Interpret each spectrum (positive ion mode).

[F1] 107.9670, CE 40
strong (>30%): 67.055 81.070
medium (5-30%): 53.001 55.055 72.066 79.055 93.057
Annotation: No annotation. tR 7.4 min.

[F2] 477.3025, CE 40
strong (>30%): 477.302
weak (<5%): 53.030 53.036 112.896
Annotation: The ion is C22H46NaO9+. Another ion of the same compound would help confirm this. tR 7.4 min.

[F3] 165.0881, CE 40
strong (>30%): 165.088 [C6H9N6+ precursor]
medium (5-30%): 68.025 69.045 [C3H5N2+ (loss of C3H4N4)] 80.948 81.071 82.040 [C3H4N3+ (loss of C3H5N3)] 94.040 [C4H4N3+ (loss of C2H5N3)] 98.072 [C4H8N3+ (loss of C2HN3)] 120.081 123.066 [C5H7N4+ (loss of CH2N2)] 136.062 [C5H6N5+ (loss of CH3N)] 138.077 [C5H8N5+ (loss of HCN)]
weak (<5%): 55.030 [C2H3N2+] 57.045 [C2H5N2+] 67.054 84.056 [C3H6N3+ (loss of C3H3N3)] 95.086 111.067 [C4H7N4+ (loss of C2H2N2)]
Annotation: Best ion formula, uncertain: C6H9N6+. This spectrum alone may not be enough to confirm it. tR 7.4 min.

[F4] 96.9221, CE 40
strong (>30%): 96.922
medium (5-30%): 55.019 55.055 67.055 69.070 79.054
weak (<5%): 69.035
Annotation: Unknown. tR 7.4 min.

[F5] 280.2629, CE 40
strong (>30%): 55.055 [C4H7+] 67.055 [C5H7+] 69.070 [C5H9+] 81.070 [C6H9+] 83.086 [C6H11+] 95.086 [C7H11+] 245.226 [C18H29+ (loss of H2O + NH3)] 263.236 [C18H31O+ (loss of NH3)] 280.263 [C18H34NO+ precursor]
medium (5-30%): 57.070 [C4H9+] 93.070 [C7H9+] 97.101 [C7H13+] 107.086 [C8H11+] 109.101 [C8H13+] 121.101 [C9H13+] 123.117 [C9H15+] 133.101 [C10H13+] 135.116 [C10H15+]
Annotation: A weak lead: FA 18:2 amide, C18H33NO, [M+H]+. tR 7.4 min.

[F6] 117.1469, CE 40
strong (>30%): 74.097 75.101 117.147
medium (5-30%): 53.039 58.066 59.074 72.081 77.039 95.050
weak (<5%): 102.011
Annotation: The ion is C7H18N+. What was isolated is the M+1 isotope of that ion. tR 7.4 min.

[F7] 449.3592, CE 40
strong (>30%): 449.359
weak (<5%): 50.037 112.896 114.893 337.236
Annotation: The ion is C26H50NaO4+. This scan alone may not settle the call. tR 7.4 min.

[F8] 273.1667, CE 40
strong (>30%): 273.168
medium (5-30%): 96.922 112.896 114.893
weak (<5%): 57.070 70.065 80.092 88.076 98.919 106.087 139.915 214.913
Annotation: Small ions: 106.087 C4H12NO2+, 70.065 C4H8N+, 57.070 C4H9+. Often a marker: 70.065 (proline immonium); isomers are possible. tR 7.4 min.

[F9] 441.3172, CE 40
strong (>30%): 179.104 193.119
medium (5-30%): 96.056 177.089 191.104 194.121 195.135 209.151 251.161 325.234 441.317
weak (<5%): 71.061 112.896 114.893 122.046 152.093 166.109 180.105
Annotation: Ranked ion formulas (unconfirmed): C21H41N6O4+ (73% of fragment height). Small ions: 96.056 C4H6N3+. tR 7.4 min.

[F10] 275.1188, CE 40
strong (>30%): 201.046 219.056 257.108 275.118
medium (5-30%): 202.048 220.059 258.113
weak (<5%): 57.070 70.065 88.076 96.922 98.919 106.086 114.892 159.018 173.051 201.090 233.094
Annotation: Ranked ion formulas (unconfirmed): C16H20O2P+ (52% of fragment height); C15H16FN2O2+ (63% of fragment height). Top candidate: [M+H]+ of C16H19O2P. Losses from the precursor: H2O to 257.108, C4H8 to 219.056. tR 7.4 min.

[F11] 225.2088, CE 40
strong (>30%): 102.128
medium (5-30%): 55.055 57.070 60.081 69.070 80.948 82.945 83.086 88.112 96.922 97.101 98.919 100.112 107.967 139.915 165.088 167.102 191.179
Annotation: Small ions: 102.128 C6H16N+, 100.112 C6H14N+, 88.112 C5H14N+, 60.081 C3H10N+. tR 7.4 min.

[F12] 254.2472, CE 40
strong (>30%): 69.071 [C5H9+] 83.086 [C6H11+] 112.895 116.143 [C7H18N+] 254.247 [C16H32NO+ precursor]
medium (5-30%): 55.055 [C4H7+] 57.070 [C4H9+] 71.086 [C5H11+] 80.948 81.070 [C6H9+] 93.070 [C7H9+] 97.101 [C7H13+] 100.076 [C5H10NO+] 135.118 [C10H15+] 149.133 165.088 219.209 237.220
Annotation: The ion is C16H32NO+. Likely class: Fatty Acyls. tR 7.4 min.

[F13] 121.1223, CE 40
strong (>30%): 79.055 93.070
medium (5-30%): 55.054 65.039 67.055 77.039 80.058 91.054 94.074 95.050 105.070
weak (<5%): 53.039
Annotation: Unassigned. tR 7.4 min.

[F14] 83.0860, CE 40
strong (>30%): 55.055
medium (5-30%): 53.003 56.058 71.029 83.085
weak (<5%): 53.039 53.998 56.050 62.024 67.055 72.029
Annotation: Losses from the precursor: C2H4 to 55.055. Small ions: 55.055 C4H7+. The spectrum may be mixed. tR 7.4 min.

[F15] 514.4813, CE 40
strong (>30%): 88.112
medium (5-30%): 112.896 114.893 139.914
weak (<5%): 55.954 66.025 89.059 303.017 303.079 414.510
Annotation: Ranked ion formulas (unconfirmed): C31H64NO4+ (36% of fragment height). Small ions: 88.112 C5H14N+. tR 7.4 min.

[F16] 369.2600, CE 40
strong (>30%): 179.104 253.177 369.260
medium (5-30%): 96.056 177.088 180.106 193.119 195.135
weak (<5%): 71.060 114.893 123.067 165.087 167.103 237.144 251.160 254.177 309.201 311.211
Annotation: Ranked ion formulas (unconfirmed): C17H33N6O3+ (55% of fragment height). Small ions: 96.056 C4H6N3+. tR 7.4 min.

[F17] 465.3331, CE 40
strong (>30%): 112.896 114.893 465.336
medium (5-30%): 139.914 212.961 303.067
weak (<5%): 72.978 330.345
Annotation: The ion is C26H50KO4+. Another ion of the same compound would help confirm this. Some main peaks are unassigned, so the spectrum may be mixed. tR 7.4 min.

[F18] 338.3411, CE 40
strong (>30%): 57.070 [C4H9+] 69.070 [C5H9+] 83.086 [C6H11+] 89.060 147.102 338.341 [C22H44NO+ precursor]
medium (5-30%): 55.055 [C4H7+] 59.050 [C3H7O+] 71.086 [C5H11+] 81.070 [C6H9+] 95.086 [C7H11+] 97.101 [C7H13+] 111.117 [C8H15+] 114.090 [C6H12NO+] 121.101 [C9H13+] 135.116 303.303 321.316 [C22H41O+ (loss of NH3)]
Annotation: The ion is C22H44NO+. tR 7.4 min.

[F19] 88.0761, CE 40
strong (>30%): 88.076 [C4H10NO+ precursor]
medium (5-30%): 55.055 70.066 [C4H8N+ (loss of H2O)] 72.045 [C3H6NO+ (loss of CH4)]
weak (<5%): 60.045 [C2H6NO+ (loss of C2H4)]
Annotation: C4H10NO+; most likely C4H9NO as [M+H]+. No structure assigned. The spectrum may be mixed. tR 7.4 min.
Candidates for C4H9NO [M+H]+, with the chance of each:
- Butyramide, CCCC(N)=O (0.18)
- Dimethylacetamide, CC(=O)N(C)C (0.15)
- Isobutyramide, CC(C)C(N)=O (0.06)
- 3-aminobut-3-en-1-ol, C=C(N)CCO (0.06)
- other (0.55)

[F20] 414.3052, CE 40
strong (>30%): 59.050 [C3H7O+] 89.060 [C4H9O2+] 119.086 [C9H11+] 147.101 [C7H15O3+]
medium (5-30%): 87.044 [C4H7O2+] 96.922 112.896 139.914 165.088 205.143 [C10H21O4+] 212.906 263.184 397.281 [C19H41O8+ (loss of NH3)]
weak (<5%): 57.034 [C3H5O+] 91.055 297.201 303.080 344.973
Annotation: C19H44NO8+; most likely C19H40O8 as [M+NH4]+. No structure assigned. tR 7.4 min.

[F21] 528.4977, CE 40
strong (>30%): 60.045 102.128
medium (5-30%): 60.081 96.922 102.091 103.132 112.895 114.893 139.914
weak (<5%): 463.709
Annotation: Ranked ion formulas (unconfirmed): C32H66NO4+ (52% of fragment height). Small ions: 102.128 C6H16N+, 60.081 C3H10N+, 60.045 C2H6NO+. tR 7.4 min.

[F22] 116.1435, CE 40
strong (>30%): 74.097 [C4H12N+ (loss of C3H6)] 116.143 [C7H18N+ precursor]
weak (<5%): 70.065 72.081 75.100
Annotation: C7H18N+; most likely C7H17N as [M+H]+. No structure assigned. Likely class: Organonitrogen compounds. tR 7.4 min.
Candidates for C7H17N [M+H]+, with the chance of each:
- Butylisopropylamine, CCCCNC(C)C (0.17)
- methanidyl(dipropyl)azanium, [CH2-][NH+](CCC)CCC (0.03)
- other (0.80)

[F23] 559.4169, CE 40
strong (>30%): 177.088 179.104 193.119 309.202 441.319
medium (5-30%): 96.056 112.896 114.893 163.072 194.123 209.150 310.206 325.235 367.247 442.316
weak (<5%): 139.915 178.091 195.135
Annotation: Ranked ion formulas (unconfirmed): C27H55N6O6+ (74% of fragment height). Small ions: 96.056 C4H6N3+. tR 7.4 min.

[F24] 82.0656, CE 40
strong (>30%): 55.055 [C4H7+ (loss of HCN)]
weak (<5%): 53.003 53.039 53.998 71.030 80.058 82.065
Annotation: Best ion formula, uncertain: C5H8N+. tR 7.4 min.

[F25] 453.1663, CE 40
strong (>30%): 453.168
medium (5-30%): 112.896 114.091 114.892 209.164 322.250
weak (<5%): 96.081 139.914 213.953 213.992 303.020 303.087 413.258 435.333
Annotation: Best ion formula, uncertain: C24H30KO6+. Another ion of the same compound would help confirm this. tR 7.4 min.

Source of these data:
Sample origin: Homo sapiens
Acquired on: Thermo Q Exactive HF-X Orbitrap
Strain: SNU-668 Erastin-resistant
Method: positive ion mode
Material: gastric cancer cells
Genotype: non-targeting control shRNA
Sample metadata: sample source: NC2; treatment: Control
Dataset: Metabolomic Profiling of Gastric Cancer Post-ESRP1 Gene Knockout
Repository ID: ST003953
